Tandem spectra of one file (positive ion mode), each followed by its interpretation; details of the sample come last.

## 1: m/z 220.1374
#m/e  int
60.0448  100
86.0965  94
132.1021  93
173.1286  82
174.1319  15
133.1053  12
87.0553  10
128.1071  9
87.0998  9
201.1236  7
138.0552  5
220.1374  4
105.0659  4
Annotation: [M+H]+ of C9H18N2O4; a weak lead is Serylleucine, CC(C)CC(NC(=O)C(N)CO)C(=O)O or something close to it. What was isolated is the M+1 isotope of that ion. Estimated probability 0.61. tR 0.5 min.

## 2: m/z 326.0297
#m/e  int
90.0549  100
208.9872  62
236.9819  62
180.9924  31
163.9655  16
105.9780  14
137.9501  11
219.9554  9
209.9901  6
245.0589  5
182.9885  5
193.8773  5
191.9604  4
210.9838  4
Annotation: Fragments with one fitting formula: 90.0549 C3H8NO2+. Tentative formulas, best first: C8H14N3O7P2+ (66% of fragment height). tR 0.8 min.

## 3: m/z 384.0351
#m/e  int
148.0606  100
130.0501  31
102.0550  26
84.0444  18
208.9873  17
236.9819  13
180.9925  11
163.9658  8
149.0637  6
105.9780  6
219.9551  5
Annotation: Fragments with one fitting formula: 148.0606 C5H10NO4+, 130.0501 C5H8NO3+, 102.0550 C4H8NO2+, 84.0444 C4H6NO+. tR 0.9 min.

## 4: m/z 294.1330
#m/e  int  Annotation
120.0809  100  C8H10N+
191.1180  43
137.0601  17  C8H9O2+
90.9765  13
219.1129  12
248.1277  10  C14H18NO3+ (loss of CH2O2)
155.0703  10  C8H11O3+
223.1075  9
173.0810  9  C8H13O4+
121.0843  8
276.1229  7  C15H18NO4+ (loss of H2O)
80.9480  7
192.1211  6
91.8919  5
145.0317  4
Annotation: Best ion formula, uncertain: C15H20NO5+. Estimated probability 0.81. tR 0.9 min.

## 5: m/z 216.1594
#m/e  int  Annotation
86.0964  100  C5H12N+
170.1539  76  C10H20NO+ (loss of CH2O2)
80.9479  19
72.0810  15  C4H10N+
176.9720  12
104.0705  10  C4H10NO2+
192.9777  8
216.1597  8  C11H22NO3+ (precursor)
84.9598  7
194.9737  6
171.1576  5
189.9106  4
Annotation: Ion C11H22NO3+, likely [M+H]+ of C11H21NO3; structure open. Likely class: Carboxylic acids and derivatives. A better scan would help confirm this. Estimated probability 0.93. tR 1.2 min.

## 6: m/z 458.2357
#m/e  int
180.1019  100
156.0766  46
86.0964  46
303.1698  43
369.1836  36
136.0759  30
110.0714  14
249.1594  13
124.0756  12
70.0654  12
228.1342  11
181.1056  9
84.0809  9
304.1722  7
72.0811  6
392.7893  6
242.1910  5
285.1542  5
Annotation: Fragments with one fitting formula: 156.0766 C6H10N3O2+, 136.0759 C8H10NO+, 124.0756 C7H10NO+, 110.0714 C5H8N3+, 86.0964 C5H12N+, 84.0809 C5H10N+, 72.0811 C4H10N+, 70.0654 C4H8N+. tR 2.8 min.

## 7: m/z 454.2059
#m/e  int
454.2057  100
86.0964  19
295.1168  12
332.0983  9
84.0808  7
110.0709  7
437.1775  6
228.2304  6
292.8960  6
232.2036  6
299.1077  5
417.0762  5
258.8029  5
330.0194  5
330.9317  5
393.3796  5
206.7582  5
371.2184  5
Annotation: The ion is C21H29N5NaO5+. Another ion of the same compound would help confirm this. tR 3.0 min.

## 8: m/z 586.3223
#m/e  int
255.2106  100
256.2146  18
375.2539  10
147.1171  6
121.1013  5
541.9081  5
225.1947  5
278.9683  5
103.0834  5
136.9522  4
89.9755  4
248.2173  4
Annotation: Fragments with one fitting formula: 147.1171 C11H15+, 121.1013 C9H13+. tR 3.6 min.

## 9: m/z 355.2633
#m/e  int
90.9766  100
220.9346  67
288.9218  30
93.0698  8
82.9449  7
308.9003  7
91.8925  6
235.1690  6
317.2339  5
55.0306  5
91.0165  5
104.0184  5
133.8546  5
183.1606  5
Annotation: Best ion formula, uncertain: C24H35O2+. A better scan would help confirm this. Some main peaks are unassigned, so the spectrum may be mixed. tR 3.6 min.

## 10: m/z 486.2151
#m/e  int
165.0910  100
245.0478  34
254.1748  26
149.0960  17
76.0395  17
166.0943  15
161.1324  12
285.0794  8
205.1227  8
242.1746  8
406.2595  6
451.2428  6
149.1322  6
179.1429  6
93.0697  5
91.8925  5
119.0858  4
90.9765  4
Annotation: Fragments with one fitting formula: 161.1324 C12H17+, 149.1322 C11H17+, 149.0960 C10H13O+, 76.0395 C2H6NO2+. Tentative formulas, best first: C23H36NO8S+ (81% of fragment height). tR 4.1 min.

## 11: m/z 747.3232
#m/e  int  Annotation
299.1388  100  C17H19N2O3+
461.1917  27  C23H29N2O8+
241.1334  27  C15H17N2O+
300.1422  18
224.1068  5  C15H14NO+
462.1944  5
242.1371  5
Annotation: [M+H]+ of C39H46N4O11; a weak lead is C=CC1=C(C)C(=Cc2[nH]c(Cc3[nH]c(C=C4NC(=O)C(C)=C4C=C)c(C)c3CCC(=O)OCC3OC(O)C(O)C(O)C3O)c(CCC(=O)O)c2C)NC1=O or something close to it. Estimated probability 0.52. tR 4.5 min.
Possible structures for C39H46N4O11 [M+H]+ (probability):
C=CC1=C(C)C(=Cc2[nH]c(Cc3[nH]c(C=C4NC(=O)C(C)=C4C=C)c(C)c3CCC(=O)OCC3OC(O)C(O)C(O)C3O)c(CCC(=O)O)c2C)NC1=O (0.08)
C=CC1=C(C)C(=Cc2[nH]c(Cc3[nH]c(C=C4NC(=O)C(C)=C4C=C)c(C)c3CCC(=O)O)c(CCC(=O)OC3OC(CO)C(O)C(O)C3O)c2C)NC1=O (0.08)
C=CC1=C(C)C(=Cc2[nH]c(Cc3[nH]c(C=C4NC(=O)C(C)=C4C=C)c(C)c3CCC(=O)O)c(CCC(=O)OC3C(O)OC(CO)C(O)C3O)c2C)NC1=O (in silico) (0.03)
none of these (0.81)

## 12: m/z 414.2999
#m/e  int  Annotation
119.0856  100  C9H11+
90.9766  74
76.0394  35  C2H6NO2+
158.9641  28
64.9777  14
226.9520  13
120.0889  8
339.2683  8  C24H35O+ (loss of C2H5NO2)
89.0596  8
91.8911  7
81.0700  7  C6H9+
195.0872  6
381.4625  6
131.9704  5
98.0990  5
66.8887  5
Annotation: Best ion formula, uncertain: C26H40NO3+. Estimated probability 0.84. tR 6.4 min.
Possible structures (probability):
CC(CCC(=O)NCC(=O)O)C1CCC2C3CC=C4CC(O)CCC4(C)C3CCC12C as [M+H-H2O]+ (0.29)
CC=CC1CCCC(=O)C1C(=O)OC1CC(C)CCC1C(C)(C)c1ccccc1 as [M+NH4]+ (0.06)
none of these (0.65)

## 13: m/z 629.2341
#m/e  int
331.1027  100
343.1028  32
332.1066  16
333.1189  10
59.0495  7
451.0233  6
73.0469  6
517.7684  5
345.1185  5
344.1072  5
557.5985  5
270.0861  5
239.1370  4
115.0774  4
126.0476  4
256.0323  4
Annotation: Fragments with one fitting formula: 59.0495 C3H7O+. Tentative formulas, best first: C31H37N2O12+ (66% of fragment height). tR 7.4 min.

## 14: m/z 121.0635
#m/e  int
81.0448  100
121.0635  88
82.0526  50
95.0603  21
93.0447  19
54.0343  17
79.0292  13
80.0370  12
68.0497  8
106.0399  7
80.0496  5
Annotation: Fragments with one fitting formula: 106.0399 C5H4N3+, 93.0447 C5H5N2+, 81.0448 C4H5N2+, 79.0292 C4H3N2+, 54.0343 C3H4N+. tR 8.2 min.

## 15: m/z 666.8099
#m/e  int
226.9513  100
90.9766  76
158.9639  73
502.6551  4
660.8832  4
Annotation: Likely inorganic or metal-containing ion. Estimated probability 0.80. tR 8.2 min.

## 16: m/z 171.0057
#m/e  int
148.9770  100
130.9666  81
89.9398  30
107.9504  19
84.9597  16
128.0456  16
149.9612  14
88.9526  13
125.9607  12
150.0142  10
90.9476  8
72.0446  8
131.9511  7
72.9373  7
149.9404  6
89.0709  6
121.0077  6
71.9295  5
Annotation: Likely inorganic or metal-containing ion. Estimated probability 0.80. tR 9.9 min.

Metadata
Source: Homo sapiens
Acquired on: Q Exactive
Study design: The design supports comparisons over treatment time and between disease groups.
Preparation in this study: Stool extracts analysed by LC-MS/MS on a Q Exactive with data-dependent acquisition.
Clinical group: inflammatory bowel disease
Material: feces
Time: week 3
Study: Untargeted Metabolomics Samples UCSD
